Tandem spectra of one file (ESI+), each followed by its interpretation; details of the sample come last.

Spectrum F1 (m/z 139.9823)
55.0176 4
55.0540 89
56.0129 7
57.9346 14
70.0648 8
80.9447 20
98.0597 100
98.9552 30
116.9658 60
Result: Likely inorganic or metal-containing ion. This scan alone may not settle the call. It comes off at 84 s.

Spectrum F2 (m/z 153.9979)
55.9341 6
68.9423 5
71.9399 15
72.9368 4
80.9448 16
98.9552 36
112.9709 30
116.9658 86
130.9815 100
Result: Likely inorganic or metal-containing ion. It comes off at 83 s.

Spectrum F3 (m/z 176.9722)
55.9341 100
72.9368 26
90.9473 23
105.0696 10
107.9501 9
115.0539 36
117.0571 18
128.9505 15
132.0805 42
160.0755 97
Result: Reads as iron adduct ion (FeC3H7NO4+). It comes off at 83 s.

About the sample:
Source: Piper arboreum
Preparation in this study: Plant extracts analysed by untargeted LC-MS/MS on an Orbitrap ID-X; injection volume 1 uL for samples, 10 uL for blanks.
Method: Orbitrap ID-X, LC-MS/MS
Project: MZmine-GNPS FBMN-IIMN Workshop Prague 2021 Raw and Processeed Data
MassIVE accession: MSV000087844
